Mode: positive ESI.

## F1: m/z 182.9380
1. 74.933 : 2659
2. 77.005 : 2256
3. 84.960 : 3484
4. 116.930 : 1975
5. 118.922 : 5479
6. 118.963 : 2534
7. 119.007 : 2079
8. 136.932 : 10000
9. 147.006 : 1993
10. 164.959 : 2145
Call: Precursor loses CH2O2 to 136.932, CH2O2 + H2O to 118.922, H3PO4 to 84.960. Eluted at 6.5 min.

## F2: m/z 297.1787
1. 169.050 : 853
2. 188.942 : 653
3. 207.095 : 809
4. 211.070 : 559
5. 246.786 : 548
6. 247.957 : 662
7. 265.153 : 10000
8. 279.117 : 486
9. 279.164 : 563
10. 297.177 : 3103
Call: Tentative composition C13H26N2NaO4+. Likely class: Carboxylic acids and derivatives. Estimated probability 0.57. Eluted at 6.5 min.
Peak formulas, by exact mass: 297.177 = C13H26N2NaO4+ precursor | 265.153 = C12H22N2NaO3+ (loss of CH4O) | 211.070 = C7H12N2NaO4+ (loss of C6H14)

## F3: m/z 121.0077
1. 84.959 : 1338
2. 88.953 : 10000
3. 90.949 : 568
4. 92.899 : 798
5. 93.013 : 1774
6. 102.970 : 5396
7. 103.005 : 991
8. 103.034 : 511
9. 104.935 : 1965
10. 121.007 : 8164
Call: Likely inorganic or metal-containing ion. Estimated probability 0.80. Eluted at 6.5 min.

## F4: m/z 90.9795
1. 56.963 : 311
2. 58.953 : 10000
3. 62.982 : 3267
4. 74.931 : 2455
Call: Likely inorganic or metal-containing ion. Estimated probability 0.80. Eluted at 6.6 min.

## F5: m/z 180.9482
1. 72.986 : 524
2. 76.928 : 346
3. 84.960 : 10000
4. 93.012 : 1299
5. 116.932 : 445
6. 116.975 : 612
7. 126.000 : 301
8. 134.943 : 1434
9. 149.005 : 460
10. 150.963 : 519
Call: Likely inorganic or metal-containing ion. Estimated probability 0.80. Eluted at 6.6 min.

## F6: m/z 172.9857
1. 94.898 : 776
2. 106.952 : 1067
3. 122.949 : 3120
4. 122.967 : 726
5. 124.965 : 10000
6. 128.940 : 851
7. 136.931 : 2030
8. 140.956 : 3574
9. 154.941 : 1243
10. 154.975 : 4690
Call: Likely inorganic or metal-containing ion. Estimated probability 0.80. Eluted at 6.6 min.

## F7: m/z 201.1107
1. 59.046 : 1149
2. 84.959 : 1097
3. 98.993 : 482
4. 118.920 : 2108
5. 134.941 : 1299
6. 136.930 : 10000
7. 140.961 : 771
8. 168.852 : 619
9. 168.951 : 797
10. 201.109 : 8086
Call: Likely inorganic or metal-containing ion. Estimated probability 0.80. Eluted at 6.6 min.

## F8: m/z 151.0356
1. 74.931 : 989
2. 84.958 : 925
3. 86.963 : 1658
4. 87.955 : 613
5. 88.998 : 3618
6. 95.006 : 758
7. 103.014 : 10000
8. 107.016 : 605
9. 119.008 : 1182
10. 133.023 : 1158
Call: Precursor loses CH4O to 119.008. Formula candidates: C3H7N2O5+ (score 0.33, explains 29%). Eluted at 6.6 min.

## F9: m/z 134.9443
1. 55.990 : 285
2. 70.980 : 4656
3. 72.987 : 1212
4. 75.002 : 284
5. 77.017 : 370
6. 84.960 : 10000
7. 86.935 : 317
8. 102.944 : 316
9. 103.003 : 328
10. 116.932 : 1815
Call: Likely inorganic or metal-containing ion. Estimated probability 0.80. Eluted at 6.7 min.

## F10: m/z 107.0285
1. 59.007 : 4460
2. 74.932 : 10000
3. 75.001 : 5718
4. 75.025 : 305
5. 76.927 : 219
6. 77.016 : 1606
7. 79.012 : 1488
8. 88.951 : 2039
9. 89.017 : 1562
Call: Precursor loses H2O to 89.017, CH4O to 75.001. Eluted at 6.8 min.

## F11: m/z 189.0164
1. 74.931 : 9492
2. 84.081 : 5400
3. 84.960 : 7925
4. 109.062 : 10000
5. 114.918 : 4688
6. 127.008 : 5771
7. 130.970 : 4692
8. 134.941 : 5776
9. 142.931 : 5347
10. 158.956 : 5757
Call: Likely inorganic or metal-containing ion. Estimated probability 0.65. Eluted at 6.8 min.

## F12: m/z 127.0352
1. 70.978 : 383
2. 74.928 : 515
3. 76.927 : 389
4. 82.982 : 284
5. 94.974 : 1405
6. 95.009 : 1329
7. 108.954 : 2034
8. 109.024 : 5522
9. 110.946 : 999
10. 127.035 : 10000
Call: Probably not a sample metabolite as such: magnesium adduct ion, MgC3H7N2O2+. A better scan would help confirm this. Estimated probability 0.68. Eluted at 6.8 min.

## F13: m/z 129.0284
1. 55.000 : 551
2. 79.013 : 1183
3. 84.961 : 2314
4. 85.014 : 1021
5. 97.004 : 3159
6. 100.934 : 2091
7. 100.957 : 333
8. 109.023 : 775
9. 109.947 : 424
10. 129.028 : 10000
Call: Likely inorganic or metal-containing ion. A better scan would help confirm this. Estimated probability 0.75. Eluted at 6.8 min.

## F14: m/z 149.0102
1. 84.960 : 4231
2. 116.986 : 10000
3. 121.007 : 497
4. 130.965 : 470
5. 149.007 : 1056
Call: Likely inorganic or metal-containing ion. Estimated probability 0.80. Eluted at 6.9 min.

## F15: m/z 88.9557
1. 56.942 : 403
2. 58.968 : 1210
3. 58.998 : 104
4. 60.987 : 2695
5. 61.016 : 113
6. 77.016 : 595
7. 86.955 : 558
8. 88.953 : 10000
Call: Likely inorganic or metal-containing ion. Estimated probability 0.80. Eluted at 6.9 min.

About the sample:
Organism: Mus musculus
Mass spectrometer: 6545 Q-TOF LC/MS
Preparation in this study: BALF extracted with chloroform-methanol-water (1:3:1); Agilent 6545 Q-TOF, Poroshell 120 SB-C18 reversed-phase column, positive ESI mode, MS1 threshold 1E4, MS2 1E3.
This injection: extract: chloroform-methanol-water (1:3:1); treatment: ARDS, engineered EVs (IL4); latitude and longitude as deposited: 40.00 N, 83.02 W; health: ARDS; material: bronchoalveolar lavage fluid
Dataset: Untargeted metabolomics of mice BALF (treatment of ARDS with EVs) (POS mode 1E4 1E3)
